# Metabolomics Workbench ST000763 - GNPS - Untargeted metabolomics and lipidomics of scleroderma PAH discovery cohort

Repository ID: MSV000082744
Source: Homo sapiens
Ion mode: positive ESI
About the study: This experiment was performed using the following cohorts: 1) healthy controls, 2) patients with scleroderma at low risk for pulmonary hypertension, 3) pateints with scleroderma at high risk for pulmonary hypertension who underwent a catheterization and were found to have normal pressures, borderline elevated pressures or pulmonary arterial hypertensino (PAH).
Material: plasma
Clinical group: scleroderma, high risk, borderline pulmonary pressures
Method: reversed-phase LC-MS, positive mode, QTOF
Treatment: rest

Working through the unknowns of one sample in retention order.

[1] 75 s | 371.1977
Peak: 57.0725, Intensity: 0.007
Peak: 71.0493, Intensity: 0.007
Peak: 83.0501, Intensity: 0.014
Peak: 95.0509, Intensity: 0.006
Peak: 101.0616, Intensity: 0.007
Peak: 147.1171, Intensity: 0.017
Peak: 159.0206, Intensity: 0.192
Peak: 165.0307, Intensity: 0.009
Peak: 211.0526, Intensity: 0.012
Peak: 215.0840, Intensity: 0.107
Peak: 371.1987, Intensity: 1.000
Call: Reads as metal adduct ion. Confidence 0.51.

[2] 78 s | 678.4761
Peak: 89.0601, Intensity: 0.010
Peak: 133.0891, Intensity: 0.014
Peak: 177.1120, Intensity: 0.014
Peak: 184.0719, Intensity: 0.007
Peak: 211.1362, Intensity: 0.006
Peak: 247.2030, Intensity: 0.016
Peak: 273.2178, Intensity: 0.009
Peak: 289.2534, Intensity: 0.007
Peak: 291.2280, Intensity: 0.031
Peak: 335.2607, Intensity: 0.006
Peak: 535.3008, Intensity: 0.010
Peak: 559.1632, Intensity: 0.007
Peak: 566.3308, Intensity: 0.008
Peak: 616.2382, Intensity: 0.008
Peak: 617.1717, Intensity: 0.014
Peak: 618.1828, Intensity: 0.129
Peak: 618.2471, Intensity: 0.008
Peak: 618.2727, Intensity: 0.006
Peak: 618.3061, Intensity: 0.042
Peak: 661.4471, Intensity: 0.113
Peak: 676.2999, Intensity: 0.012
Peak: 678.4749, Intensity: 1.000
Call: Tentative composition C35H68NO11+. This scan alone may not settle the call.

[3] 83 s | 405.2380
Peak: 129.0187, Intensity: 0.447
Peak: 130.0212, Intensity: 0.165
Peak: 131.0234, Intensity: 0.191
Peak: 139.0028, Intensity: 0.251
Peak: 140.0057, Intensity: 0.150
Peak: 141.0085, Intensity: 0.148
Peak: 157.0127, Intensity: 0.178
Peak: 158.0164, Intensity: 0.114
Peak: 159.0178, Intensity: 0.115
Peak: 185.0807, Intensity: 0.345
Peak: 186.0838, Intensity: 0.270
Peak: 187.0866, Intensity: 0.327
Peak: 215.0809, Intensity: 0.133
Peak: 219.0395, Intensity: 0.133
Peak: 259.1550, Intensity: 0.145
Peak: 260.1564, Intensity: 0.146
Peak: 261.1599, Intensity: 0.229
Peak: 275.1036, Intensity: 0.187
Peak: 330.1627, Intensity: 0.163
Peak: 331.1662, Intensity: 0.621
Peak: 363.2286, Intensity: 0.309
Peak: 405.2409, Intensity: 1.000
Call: Losses from the precursor: C2H2O to 363.2286.

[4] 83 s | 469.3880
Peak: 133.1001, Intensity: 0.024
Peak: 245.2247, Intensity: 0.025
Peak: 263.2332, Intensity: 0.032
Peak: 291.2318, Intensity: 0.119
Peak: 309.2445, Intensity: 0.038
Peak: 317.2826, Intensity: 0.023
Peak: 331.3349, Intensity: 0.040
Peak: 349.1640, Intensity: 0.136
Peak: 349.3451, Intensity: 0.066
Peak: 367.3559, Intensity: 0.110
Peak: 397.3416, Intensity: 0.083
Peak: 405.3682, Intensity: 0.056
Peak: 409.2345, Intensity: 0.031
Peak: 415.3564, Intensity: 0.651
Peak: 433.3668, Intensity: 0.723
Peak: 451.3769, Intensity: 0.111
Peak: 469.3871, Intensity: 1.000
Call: Likely formula C28H52O5 ([M+H]+, ion C28H53O5+). Confidence 0.87.
Peak assignments: 309.2445 C19H33O3+; 331.3349 C24H43+; 349.3451 C24H45O+; 367.3559 C24H47O2+; 415.3564 C28H47O2+; 433.3668 C28H49O3+; 451.3769 C28H51O4+; 469.3871 C28H53O5+ (precursor)

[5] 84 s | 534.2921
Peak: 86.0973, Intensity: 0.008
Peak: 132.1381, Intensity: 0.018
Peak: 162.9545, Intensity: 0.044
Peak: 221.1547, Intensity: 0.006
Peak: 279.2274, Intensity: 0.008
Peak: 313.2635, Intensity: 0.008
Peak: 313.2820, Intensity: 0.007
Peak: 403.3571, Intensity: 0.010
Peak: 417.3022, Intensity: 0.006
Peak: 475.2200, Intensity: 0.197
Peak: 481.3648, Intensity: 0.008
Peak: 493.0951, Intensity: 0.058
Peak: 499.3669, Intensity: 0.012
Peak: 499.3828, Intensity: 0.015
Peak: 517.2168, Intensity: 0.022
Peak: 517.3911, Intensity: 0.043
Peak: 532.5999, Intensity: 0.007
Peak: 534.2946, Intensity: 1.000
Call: Probably LPC 16:0, C24H50NO7P, as [M+K]+. This scan alone may not settle the call. Confidence 0.84.
Peak assignments: 86.0973 C5H12N+; 132.1381 C7H18NO+; 475.2200 C21H41KO7P+; 534.2946 C24H50KNO7P+ (precursor)

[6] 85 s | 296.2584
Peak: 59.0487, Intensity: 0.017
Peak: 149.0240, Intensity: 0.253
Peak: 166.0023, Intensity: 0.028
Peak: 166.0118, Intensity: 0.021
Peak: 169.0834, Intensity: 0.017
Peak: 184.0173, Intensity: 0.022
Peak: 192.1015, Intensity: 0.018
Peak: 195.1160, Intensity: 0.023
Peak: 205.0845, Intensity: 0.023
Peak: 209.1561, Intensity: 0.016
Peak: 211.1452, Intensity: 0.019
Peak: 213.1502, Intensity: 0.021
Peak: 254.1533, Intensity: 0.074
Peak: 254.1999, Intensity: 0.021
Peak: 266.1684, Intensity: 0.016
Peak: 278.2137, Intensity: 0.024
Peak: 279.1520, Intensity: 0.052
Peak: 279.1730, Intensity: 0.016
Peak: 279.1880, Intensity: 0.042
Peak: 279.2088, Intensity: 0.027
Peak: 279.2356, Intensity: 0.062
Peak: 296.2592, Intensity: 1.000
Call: The ion is C18H34NO2+. This scan alone may not settle the call.

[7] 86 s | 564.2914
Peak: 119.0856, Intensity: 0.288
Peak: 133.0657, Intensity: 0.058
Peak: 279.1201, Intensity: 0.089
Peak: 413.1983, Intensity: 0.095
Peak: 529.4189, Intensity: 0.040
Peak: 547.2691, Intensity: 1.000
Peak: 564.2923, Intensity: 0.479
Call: Tentative composition C33H42NO7+. Confidence 0.57.
Peak assignments: 119.0856 C9H11+; 133.0657 C9H9O+; 547.2691 C33H39O7+; 564.2923 C33H42NO7+ (precursor)

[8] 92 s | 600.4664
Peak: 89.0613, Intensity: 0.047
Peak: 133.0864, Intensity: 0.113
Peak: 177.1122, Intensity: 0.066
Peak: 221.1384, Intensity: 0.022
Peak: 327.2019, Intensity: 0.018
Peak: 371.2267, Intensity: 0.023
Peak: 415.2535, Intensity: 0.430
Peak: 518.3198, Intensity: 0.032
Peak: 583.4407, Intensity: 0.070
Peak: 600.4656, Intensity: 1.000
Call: [M+NH4]+ of C30H62O10; a weak lead is Polidocanol, CCCCCCCCCCCCOCCOCCOCCOCCOCCOCCOCCOCCOCCO or something close to it. Likely class: Organooxygen compounds. Confidence 0.66.
Structure candidates for C30H62O10 [M+NH4]+, most likely first: Polidocanol, CCCCCCCCCCCCOCCOCCOCCOCCOCCOCCOCCOCCOCCO: 0.66; CCCCCCCCCCC(C)OCCOCCOCCOCCOCCOCCOCCOCCOCCO (in silico): 0.03; not listed: 0.31
Peak assignments: 133.0864 C6H13O3+; 177.1122 C8H17O4+; 221.1384 C10H21O5+; 327.2019 C14H31O8+; 371.2267 C16H35O9+; 415.2535 C18H39O10+; 583.4407 C30H63O10+; 600.4656 C30H66NO10+ (precursor)

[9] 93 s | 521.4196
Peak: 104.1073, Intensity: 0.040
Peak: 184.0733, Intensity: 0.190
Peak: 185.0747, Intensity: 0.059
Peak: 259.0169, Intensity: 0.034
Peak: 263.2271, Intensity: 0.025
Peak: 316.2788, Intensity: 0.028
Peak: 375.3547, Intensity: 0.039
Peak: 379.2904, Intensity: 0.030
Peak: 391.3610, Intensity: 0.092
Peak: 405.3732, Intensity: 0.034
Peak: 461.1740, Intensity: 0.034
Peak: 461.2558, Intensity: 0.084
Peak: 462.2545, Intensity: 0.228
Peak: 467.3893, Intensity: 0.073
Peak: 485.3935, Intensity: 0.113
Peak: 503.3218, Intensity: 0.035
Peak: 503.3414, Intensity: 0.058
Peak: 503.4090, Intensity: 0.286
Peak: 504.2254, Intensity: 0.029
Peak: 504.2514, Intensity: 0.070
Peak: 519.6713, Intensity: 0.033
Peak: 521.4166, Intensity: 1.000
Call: Losses from the precursor: H2O to 503.4090, 3 H2O to 467.3893. Low-mass fragments fit 104.1073 C5H14NO+.

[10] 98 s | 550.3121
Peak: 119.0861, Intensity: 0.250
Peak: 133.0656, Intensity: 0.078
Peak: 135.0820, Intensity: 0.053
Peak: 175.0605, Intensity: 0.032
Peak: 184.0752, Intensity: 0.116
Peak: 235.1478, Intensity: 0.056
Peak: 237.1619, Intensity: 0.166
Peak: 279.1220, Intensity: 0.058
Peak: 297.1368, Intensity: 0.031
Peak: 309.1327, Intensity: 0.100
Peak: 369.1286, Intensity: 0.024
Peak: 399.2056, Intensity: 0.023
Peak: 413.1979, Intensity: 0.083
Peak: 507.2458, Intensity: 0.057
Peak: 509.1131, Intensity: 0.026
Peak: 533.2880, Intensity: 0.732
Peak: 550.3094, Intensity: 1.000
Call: Losses from the precursor: NH3 to 533.2880. Low-mass fragments fit 119.0861 C9H11+.

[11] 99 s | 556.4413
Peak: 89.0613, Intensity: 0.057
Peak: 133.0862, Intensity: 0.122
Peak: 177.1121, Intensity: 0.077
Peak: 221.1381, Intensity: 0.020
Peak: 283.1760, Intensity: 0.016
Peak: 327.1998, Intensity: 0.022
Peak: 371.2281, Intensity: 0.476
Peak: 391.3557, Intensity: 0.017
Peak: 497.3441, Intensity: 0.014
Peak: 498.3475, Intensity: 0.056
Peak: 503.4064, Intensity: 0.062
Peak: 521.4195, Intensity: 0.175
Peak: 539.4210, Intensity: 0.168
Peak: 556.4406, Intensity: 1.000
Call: [M+NH4]+ of C28H58O9; a weak lead is Octaethylene glycol monododecyl ether, CCCCCCCCCCCCOCCOCCOCCOCCOCCOCCOCCOCCO or something close to it. Likely class: Organooxygen compounds. Confidence 0.60.
Structure candidates for C28H58O9 [M+NH4]+, most likely first: Octaethylene glycol monododecyl ether, CCCCCCCCCCCCOCCOCCOCCOCCOCCOCCOCCOCCO: 0.60; CCCCCCCCCCC(C)OCCOCCOCCOCCOCCOCCOCCOCCO (in silico): 0.03; not listed: 0.37
Peak assignments: 133.0862 C6H13O3+; 177.1121 C8H17O4+; 221.1381 C10H21O5+; 327.1998 C14H31O8+; 371.2281 C16H35O9+; 556.4406 C28H62NO9+ (precursor)

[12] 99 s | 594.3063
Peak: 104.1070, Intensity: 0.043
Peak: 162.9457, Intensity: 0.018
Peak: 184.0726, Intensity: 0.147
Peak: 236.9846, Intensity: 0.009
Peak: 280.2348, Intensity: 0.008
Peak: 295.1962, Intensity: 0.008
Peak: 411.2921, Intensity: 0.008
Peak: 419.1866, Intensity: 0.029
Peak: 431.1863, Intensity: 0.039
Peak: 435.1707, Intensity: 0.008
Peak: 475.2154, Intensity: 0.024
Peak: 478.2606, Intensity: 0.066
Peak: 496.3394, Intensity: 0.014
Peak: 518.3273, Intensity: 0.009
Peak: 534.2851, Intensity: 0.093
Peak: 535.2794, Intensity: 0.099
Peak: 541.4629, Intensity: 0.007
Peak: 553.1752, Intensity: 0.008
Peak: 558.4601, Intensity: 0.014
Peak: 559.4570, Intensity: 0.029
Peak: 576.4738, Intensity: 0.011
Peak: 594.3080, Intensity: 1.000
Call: Losses from the precursor: C2H4O2 to 534.2851. Low-mass fragments fit 104.1070 C5H14NO+.

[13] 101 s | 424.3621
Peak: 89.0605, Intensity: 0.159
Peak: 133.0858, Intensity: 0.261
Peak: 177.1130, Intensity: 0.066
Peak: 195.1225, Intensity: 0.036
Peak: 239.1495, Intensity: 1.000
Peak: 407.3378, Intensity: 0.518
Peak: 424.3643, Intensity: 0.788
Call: [M+NH4]+ of C22H46O6; probably Laureth-5, CCCCCCCCCCCCOCCOCCOCCOCCOCCO or a near isomer. Likely class: Organooxygen compounds. Confidence 0.78.
Structure candidates for C22H46O6 [M+NH4]+, most likely first: Laureth-5, CCCCCCCCCCCCOCCOCCOCCOCCOCCO: 0.78; CCCCCCCCCCC(C)OCCOCCOCCOCCOCCO: 0.04; not listed: 0.18
Peak assignments: 239.1495 C10H23O6+; 407.3378 C22H47O6+; 424.3643 C22H50NO6+ (precursor)

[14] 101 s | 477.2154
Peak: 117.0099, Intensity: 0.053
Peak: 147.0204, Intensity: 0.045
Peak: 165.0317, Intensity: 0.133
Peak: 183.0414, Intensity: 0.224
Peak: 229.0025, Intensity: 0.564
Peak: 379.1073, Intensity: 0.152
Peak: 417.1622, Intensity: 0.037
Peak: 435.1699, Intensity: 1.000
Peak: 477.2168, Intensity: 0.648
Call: Tentative composition C22H39O7P2+. Likely class: Benzene and substituted derivatives. Confidence 0.74.
Peak assignments: 147.0204 C5H8O3P+; 165.0317 C5H10O4P+; 229.0025 C5H11O6P2+; 379.1073 C15H25O7P2+; 435.1699 C19H33O7P2+; 477.2168 C22H39O7P2+ (precursor)

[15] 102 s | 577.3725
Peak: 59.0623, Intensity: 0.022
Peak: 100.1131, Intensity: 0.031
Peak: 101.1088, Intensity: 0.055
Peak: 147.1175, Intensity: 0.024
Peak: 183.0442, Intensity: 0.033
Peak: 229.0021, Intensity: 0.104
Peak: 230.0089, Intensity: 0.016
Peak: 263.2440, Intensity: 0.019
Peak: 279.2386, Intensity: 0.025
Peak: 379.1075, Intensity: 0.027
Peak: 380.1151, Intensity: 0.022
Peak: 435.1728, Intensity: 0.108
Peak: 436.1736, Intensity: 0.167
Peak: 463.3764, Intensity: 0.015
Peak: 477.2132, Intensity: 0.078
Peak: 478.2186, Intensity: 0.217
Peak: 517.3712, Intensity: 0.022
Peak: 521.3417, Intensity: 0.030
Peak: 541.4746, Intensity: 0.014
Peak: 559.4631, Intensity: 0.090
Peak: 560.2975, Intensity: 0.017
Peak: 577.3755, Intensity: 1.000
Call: Low-mass fragments fit 147.1175 C11H15+, 100.1131 C6H14N+.

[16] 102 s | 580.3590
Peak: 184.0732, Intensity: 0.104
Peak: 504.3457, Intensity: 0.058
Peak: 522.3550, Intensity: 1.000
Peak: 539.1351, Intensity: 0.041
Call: Tentative composition C28H55NO9P+. Confidence 0.53.
Peak assignments: 184.0732 C5H15NO4P+; 504.3457 C26H51NO6P+; 522.3550 C26H53NO7P+

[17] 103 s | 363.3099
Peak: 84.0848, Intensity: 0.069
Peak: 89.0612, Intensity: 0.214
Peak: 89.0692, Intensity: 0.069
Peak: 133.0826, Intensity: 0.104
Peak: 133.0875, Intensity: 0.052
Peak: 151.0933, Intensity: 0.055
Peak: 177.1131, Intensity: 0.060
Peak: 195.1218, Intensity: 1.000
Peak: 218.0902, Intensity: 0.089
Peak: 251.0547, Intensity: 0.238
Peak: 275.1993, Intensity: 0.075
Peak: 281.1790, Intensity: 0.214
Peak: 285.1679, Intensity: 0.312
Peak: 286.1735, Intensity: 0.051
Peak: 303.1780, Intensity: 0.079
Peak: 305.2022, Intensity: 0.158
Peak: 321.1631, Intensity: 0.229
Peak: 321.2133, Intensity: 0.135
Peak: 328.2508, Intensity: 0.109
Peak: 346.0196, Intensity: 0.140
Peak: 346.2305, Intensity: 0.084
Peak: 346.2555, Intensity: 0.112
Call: [M+H]+ of C20H42O5; a weak lead is 3,6,9,12-Tetraoxatetracosan-1-ol, CCCCCCCCCCCCOCCOCCOCCOCCO or something close to it.

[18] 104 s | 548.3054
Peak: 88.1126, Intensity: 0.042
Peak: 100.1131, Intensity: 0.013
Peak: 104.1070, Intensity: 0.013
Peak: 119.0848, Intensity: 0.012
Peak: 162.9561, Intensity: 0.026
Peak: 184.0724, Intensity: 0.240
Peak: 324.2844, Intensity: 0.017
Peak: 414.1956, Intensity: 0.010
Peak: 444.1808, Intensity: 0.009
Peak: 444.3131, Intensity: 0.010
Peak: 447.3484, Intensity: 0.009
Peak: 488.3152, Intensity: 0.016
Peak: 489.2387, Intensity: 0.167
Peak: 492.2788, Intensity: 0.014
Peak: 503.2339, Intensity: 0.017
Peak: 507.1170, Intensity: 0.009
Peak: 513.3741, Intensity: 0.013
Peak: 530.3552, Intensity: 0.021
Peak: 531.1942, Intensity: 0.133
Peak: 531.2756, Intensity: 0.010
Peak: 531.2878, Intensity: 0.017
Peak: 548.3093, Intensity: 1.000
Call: Low-mass fragments fit 104.1070 C5H14NO+, 100.1131 C6H14N+, 88.1126 C5H14N+.

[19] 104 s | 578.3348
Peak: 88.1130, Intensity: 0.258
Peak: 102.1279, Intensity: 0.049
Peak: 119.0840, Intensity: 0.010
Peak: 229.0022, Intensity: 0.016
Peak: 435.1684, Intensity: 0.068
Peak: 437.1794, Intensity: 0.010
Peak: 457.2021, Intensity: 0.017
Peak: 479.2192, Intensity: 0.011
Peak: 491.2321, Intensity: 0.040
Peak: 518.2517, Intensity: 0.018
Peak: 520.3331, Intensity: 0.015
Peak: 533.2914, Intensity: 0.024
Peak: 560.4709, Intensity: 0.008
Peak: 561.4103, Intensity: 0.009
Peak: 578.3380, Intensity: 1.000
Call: Low-mass fragments fit 102.1279 C6H16N+, 88.1130 C5H14N+.

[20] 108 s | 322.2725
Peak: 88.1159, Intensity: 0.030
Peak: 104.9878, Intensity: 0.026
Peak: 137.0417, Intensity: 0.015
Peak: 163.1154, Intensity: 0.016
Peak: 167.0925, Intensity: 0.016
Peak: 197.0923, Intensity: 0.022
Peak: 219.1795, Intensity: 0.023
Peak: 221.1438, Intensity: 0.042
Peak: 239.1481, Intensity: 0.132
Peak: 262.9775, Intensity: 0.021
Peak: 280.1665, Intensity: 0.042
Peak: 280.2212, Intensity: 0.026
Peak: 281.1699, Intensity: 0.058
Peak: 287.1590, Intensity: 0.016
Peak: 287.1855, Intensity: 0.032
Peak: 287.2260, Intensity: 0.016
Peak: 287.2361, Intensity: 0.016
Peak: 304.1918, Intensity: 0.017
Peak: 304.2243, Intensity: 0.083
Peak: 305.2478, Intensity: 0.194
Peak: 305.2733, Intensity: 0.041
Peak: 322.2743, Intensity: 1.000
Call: The ion is C20H36NO2+.

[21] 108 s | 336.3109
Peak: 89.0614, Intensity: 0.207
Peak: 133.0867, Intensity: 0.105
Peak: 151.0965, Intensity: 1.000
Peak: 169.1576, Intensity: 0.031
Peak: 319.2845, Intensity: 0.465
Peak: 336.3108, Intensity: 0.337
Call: [M+NH4]+ of C18H38O4; probably Triethylene Glycol Monododecyl Ether, CCCCCCCCCCCCOCCOCCOCCO or a near isomer. Likely class: Organooxygen compounds. Confidence 0.80.
Structure candidates for C18H38O4 [M+NH4]+, most likely first: Triethylene Glycol Monododecyl Ether, CCCCCCCCCCCCOCCOCCOCCO: 0.80; 2-[2-[2-(10-methylundecoxy)ethoxy]ethoxy]ethanol, CC(C)CCCCCCCCCOCCOCCOCCO: 0.03; not listed: 0.17
Peak assignments: 151.0965 C6H15O4+; 319.2845 C18H39O4+; 336.3108 C18H42NO4+ (precursor)

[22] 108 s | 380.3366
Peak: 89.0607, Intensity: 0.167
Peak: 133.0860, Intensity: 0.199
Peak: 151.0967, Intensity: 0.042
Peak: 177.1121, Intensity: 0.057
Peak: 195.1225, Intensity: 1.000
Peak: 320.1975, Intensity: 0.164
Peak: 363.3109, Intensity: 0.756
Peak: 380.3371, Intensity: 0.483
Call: [M+NH4]+ of C20H42O5; probably 3,6,9,12-Tetraoxatetracosan-1-ol, CCCCCCCCCCCCOCCOCCOCCOCCO or a near isomer. Likely class: Organooxygen compounds. Confidence 0.79.
Structure candidates for C20H42O5 [M+NH4]+, most likely first: 3,6,9,12-Tetraoxatetracosan-1-ol, CCCCCCCCCCCCOCCOCCOCCOCCO: 0.79; 2-[2-[2-[2-(3-methylundecoxy)ethoxy]ethoxy]ethoxy]ethanol, CCCCCCCCC(C)CCOCCOCCOCCOCCO: 0.04; not listed: 0.17
Peak assignments: 151.0967 C6H15O4+; 195.1225 C8H19O5+; 363.3109 C20H43O5+; 380.3371 C20H46NO5+ (precursor)
